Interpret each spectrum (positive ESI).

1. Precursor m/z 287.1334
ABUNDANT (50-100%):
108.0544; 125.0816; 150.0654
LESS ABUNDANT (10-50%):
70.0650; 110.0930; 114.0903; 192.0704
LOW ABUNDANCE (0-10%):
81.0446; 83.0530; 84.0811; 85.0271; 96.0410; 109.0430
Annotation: Mass differences fit C6H10O5 to 125.0816. Small ions: 84.0811 C5H10N+, 70.0650 C4H8N+. Ranked ion formulas (unconfirmed): C11H19N4O5+ (score 0.16, explains 78%). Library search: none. Retention time: 7.5 min.

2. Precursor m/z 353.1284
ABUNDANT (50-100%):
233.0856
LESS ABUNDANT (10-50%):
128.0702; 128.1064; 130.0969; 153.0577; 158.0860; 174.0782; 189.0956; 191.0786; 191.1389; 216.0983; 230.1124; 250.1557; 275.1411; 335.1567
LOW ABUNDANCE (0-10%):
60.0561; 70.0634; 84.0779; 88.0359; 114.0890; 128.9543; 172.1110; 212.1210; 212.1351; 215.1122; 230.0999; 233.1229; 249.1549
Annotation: Mass differences fit C6H10O5 to 191.0786. Small ions: 70.0634 C4H8N+. No confident formula. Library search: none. Retention time: 7.5 min.

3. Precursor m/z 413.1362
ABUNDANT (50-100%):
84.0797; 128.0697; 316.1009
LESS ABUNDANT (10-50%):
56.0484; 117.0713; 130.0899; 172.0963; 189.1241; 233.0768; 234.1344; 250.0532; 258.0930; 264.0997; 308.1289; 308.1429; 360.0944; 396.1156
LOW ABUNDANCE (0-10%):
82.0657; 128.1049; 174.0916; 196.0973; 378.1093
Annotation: Mass differences fit C6H12O6 to 233.0768. Small ions: 84.0797 C5H10N+, 82.0657 C5H8N+, 56.0484 C3H6N+. Commonly read as 84.0797 (lysine or pipecolate immonium), though other structures fit. No confident formula. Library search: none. Retention time: 7.5 min.

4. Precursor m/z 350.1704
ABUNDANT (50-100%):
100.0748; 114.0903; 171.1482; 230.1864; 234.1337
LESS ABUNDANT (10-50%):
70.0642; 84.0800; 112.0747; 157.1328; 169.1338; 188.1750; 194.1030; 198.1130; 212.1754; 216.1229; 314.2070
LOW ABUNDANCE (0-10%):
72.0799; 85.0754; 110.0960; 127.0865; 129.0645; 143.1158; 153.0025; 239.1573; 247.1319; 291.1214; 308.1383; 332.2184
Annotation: Small ions: 85.0754 C4H9N2+, 84.0800 C5H10N+, 72.0799 C4H10N+, 70.0642 C4H8N+. Commonly read as 70.0642 (proline immonium), though other structures fit. Ranked ion formulas (unconfirmed): C17H24N3O5+ (score 0.11, explains 96%). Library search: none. Retention time: 7.6 min.

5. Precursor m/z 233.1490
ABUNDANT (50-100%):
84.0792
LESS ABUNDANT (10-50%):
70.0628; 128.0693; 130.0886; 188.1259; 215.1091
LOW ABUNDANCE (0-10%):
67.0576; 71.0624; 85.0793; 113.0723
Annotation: C10H21N2O4+; most likely C10H20N2O4 as [M+H]+. No structure assigned. Estimated probability 0.74. Retention time: 7.6 min.
Peak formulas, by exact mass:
188.1259 = C9H18NO3+ loss of CH3NO
128.0693 = C6H10NO2+
113.0723 = C5H9N2O+
84.0792 = C5H10N+

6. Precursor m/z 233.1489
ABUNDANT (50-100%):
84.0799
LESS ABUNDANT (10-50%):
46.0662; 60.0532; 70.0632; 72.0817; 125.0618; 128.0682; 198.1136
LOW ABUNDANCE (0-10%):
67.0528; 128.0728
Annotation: C10H21N2O4+; most likely C10H20N2O4 as [M+H]+. No structure assigned. A better scan would help confirm this. Estimated probability 0.78. Retention time: 7.7 min.
Peak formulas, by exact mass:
198.1136 = C10H16NO3+ loss of H2O + NH3
128.0682 = C6H10NO2+
84.0799 = C5H10N+
72.0817 = C4H10N+
70.0632 = C4H8N+
67.0528 = C5H7+
46.0662 = C2H8N+

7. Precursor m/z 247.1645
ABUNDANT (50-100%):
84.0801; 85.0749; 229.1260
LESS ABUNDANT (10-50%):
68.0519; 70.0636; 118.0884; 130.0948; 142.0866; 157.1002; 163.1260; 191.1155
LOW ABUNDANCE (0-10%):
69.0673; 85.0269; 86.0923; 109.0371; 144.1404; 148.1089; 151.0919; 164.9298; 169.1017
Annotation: Small ions: 85.0749 C4H9N2+, 84.0801 C5H10N+, 70.0636 C4H8N+. Commonly read as 84.0801 (lysine or pipecolate immonium), 70.0636 (proline immonium), though other structures fit. No confident formula. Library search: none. Retention time: 7.7 min.

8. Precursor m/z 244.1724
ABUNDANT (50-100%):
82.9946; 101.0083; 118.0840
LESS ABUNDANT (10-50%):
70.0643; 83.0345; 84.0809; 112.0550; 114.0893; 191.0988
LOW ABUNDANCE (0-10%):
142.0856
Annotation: Tentative composition C10H22N5O2+. This ion alone may not settle the call. Estimated probability 0.52. Retention time: 7.8 min.
Peak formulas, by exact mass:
142.0856 = C7H12NO2+
84.0809 = C5H10N+
70.0643 = C4H8N+

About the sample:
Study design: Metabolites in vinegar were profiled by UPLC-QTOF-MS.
Preparation in this study: UPLC-QTOF-MS of vinegar, positive mode.
Method: positive mode UPLC-QTOF
Run type: pooled QC
Project: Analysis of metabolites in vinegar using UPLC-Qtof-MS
